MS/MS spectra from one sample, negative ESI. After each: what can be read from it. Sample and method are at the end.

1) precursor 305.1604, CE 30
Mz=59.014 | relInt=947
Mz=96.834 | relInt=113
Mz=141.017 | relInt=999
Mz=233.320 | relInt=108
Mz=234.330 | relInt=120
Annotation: Tentative composition C14H25O7-. A better scan would help confirm this. Much of the strong signal is not assigned to this ion. The spectrum may be mixed. Retention time: 21.0 min.

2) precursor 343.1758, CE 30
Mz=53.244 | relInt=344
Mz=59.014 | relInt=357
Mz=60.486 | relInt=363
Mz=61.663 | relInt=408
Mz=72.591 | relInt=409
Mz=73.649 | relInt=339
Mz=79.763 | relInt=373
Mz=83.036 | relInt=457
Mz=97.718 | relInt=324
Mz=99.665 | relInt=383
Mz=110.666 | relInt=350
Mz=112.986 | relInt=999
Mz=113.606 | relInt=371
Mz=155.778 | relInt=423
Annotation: Tentative composition C17H27O7-. Much of the strong signal is not assigned to this ion. The spectrum may be mixed. Retention time: 21.0 min.

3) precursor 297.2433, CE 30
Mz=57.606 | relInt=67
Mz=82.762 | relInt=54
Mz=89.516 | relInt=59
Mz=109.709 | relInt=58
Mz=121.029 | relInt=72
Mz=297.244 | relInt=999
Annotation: Composition C18H33O3-; not identified further. A better scan would help confirm this. The spectrum may be mixed. Retention time: 21.0 min.

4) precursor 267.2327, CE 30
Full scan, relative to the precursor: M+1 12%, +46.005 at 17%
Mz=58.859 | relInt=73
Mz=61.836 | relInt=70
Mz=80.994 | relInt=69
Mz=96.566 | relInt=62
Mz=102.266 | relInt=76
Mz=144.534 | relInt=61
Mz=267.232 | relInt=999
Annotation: Tentative composition C17H31O2-. A better scan would help confirm this. Retention time: 21.0 min.

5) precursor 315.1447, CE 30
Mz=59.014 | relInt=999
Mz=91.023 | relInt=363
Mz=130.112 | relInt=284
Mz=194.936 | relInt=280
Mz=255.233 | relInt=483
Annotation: Tentative composition C15H23O7-. A better scan would help confirm this. The spectrum may be mixed. Retention time: 21.0 min.

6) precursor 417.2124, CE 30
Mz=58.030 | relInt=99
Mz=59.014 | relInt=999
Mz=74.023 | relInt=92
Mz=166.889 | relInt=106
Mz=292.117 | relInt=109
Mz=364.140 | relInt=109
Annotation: Tentative composition C20H33O9-. A better scan would help confirm this. The spectrum may be mixed. Retention time: 21.0 min.
Peak formulas, by exact mass: 59.014: C2H3O2-

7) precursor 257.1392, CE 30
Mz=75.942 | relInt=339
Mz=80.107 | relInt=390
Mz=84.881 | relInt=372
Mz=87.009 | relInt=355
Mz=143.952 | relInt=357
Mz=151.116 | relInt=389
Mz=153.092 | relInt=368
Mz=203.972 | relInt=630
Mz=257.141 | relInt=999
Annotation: Composition C13H21O5-; not identified further. A better scan would help confirm this. The spectrum may be mixed. Retention time: 21.1 min.

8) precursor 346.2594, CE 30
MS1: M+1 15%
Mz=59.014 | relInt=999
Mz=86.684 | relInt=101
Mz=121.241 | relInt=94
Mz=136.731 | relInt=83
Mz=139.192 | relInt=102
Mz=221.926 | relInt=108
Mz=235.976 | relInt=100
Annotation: Composition C18H36NO5-; not identified further. Retention time: 21.1 min.
Peak formulas, by exact mass: 59.014: C2H3O2-

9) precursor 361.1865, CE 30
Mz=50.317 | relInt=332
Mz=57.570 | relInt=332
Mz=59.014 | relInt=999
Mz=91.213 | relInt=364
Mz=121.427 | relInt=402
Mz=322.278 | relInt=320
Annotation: Composition C17H29O8-; not identified further. A better scan would help confirm this. Much of the strong signal is not assigned to this ion. The spectrum may be mixed. Retention time: 21.1 min.

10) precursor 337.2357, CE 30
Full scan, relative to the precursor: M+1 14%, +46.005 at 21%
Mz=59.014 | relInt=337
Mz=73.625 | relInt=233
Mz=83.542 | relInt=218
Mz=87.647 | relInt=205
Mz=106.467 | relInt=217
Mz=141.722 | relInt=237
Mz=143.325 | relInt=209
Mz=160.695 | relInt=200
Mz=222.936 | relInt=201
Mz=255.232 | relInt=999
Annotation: Composition C18H34NaO4-; not identified further. This ion alone may not settle the call. Much of the strong signal is not assigned to this ion. Retention time: 21.1 min.

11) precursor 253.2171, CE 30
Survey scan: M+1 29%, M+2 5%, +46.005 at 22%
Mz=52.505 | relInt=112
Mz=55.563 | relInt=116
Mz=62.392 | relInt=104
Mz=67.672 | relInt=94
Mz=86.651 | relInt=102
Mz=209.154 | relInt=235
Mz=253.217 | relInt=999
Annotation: Composition C16H29O2-; not identified further. A better scan would help confirm this. Retention time: 21.1 min.

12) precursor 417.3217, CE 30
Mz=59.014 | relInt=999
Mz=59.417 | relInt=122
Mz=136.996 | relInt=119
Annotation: Composition C23H45O6-; not identified further. A better scan would help confirm this. The spectrum may be mixed. Retention time: 21.1 min.
Peak formulas, by exact mass: 59.014: C2H3O2-

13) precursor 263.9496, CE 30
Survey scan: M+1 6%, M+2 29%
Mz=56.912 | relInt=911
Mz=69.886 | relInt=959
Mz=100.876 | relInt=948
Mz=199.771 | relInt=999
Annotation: Likely inorganic or metal-containing ion. Retention time: 21.1 min.

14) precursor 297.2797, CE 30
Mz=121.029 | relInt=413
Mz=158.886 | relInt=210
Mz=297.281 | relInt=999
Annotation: Tentative composition C19H37O2-. A better scan would help confirm this. The spectrum may be mixed. Retention time: 21.1 min.

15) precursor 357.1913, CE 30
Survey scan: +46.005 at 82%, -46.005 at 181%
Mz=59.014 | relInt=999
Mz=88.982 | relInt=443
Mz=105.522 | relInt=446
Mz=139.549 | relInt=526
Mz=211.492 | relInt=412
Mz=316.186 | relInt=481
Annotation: Tentative composition C18H29O7-. Much of the strong signal is not assigned to this ion. Retention time: 21.1 min.

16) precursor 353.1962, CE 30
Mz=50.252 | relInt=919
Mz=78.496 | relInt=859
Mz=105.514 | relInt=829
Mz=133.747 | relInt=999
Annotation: Tentative composition C19H29O6-. A better scan would help confirm this. Much of the strong signal is not assigned to this ion. The spectrum may be mixed. Retention time: 21.1 min.

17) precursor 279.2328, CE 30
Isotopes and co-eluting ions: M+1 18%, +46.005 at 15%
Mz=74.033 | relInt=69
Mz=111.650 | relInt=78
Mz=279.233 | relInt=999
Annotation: Composition C18H31O2-; not identified further. A better scan would help confirm this. Retention time: 21.1 min.

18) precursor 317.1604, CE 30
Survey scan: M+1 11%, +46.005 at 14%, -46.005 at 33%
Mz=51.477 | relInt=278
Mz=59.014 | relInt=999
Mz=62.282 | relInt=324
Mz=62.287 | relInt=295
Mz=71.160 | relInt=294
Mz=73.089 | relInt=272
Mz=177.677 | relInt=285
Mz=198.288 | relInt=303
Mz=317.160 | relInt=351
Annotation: Composition C15H25O7-; not identified further. A better scan would help confirm this. Much of the strong signal is not assigned to this ion. Retention time: 21.1 min.

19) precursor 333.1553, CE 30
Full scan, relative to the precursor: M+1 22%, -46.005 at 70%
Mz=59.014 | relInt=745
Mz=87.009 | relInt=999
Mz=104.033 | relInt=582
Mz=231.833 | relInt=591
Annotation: Tentative composition C15H25O8-. A better scan would help confirm this. Retention time: 21.1 min.
Peak formulas, by exact mass: 87.009: C3H3O3-; 59.014: C2H3O2-

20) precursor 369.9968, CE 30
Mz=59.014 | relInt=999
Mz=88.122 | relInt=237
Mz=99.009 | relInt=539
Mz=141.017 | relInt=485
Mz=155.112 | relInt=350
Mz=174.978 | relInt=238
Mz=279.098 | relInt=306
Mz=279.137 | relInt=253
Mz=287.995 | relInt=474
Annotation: Tentative composition C13H6F6NO3S-. A better scan would help confirm this. The spectrum may be mixed. Retention time: 21.1 min.
Structure candidates for C13H7F6NO3S [M-H]-, most likely first: 0.26 Batabulin, COc1ccc(NS(=O)(=O)c2c(F)c(F)c(F)c(F)c2F)cc1F; 0.74 other
Peak formulas, by exact mass: 287.995: C11H5F3NO3S-; 141.017: C4H4F3O2-; 59.014: C2H3O2-

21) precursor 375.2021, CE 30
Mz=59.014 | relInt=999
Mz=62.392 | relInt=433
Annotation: Tentative composition C18H31O8-. A better scan would help confirm this. The spectrum may be mixed. Retention time: 21.1 min.
Peak formulas, by exact mass: 59.014: C2H3O2-

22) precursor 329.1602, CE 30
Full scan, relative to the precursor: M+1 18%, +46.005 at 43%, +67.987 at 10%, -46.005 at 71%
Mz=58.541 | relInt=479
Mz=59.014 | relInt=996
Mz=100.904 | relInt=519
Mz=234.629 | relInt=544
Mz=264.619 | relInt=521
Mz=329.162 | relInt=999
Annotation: Composition C16H25O7-; not identified further. A better scan would help confirm this. Much of the strong signal is not assigned to this ion. Retention time: 21.1 min.

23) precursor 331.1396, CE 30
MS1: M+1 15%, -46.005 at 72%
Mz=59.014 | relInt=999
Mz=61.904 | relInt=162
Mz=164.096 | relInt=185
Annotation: Tentative composition C15H23O8-. Retention time: 21.1 min.
Peak formulas, by exact mass: 59.014: C2H3O2-

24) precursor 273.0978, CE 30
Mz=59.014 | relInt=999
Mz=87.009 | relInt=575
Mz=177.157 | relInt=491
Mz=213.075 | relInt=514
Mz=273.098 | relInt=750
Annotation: Tentative composition C12H17O7-. The spectrum may be mixed. Retention time: 21.1 min.
Peak formulas, by exact mass: 273.098: precursor; 87.009: C3H3O3-; 59.014: C2H3O2-

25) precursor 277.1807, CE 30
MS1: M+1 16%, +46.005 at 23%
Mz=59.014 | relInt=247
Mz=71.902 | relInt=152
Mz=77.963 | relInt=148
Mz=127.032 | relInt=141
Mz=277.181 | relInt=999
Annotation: Composition C17H25O3-; not identified further. Retention time: 21.1 min.

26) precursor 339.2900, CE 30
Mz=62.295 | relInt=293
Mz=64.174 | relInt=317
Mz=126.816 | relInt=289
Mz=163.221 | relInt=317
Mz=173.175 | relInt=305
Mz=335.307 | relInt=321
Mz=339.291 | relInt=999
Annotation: Tentative composition C21H39O3-. A better scan would help confirm this. Much of the strong signal is not assigned to this ion. The spectrum may be mixed. Retention time: 21.1 min.

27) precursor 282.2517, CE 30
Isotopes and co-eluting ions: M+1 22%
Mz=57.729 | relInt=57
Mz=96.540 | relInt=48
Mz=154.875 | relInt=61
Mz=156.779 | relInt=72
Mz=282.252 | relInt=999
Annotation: Tentative composition C18H33O2-. The selected precursor is its M+1 isotope peak. Retention time: 21.1 min.

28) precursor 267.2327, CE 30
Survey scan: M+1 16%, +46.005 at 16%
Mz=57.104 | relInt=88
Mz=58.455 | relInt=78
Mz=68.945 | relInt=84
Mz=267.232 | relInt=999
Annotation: Tentative composition C17H31O2-. A better scan would help confirm this. Retention time: 21.1 min.

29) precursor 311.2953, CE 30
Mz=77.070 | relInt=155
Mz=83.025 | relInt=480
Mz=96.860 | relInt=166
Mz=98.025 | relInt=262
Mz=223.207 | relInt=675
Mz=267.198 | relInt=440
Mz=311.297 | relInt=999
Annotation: Unassigned. The spectrum may be mixed. Retention time: 21.1 min.

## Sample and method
Species: Caenorhabditis elegans
Acquired on: Thermo Orbitrap ID-X Tribrid
Study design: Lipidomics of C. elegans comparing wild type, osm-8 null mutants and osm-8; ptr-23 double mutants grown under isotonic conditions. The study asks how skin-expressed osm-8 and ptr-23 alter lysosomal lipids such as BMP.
Material: whole worms (day 1 adults)
Medium: NGM plates with OP50, 51 mM NaCl
Genotype: osm-8(dr170) mutant
Method: negative mode lipidomics, C18
Time: day 1 adult
Study: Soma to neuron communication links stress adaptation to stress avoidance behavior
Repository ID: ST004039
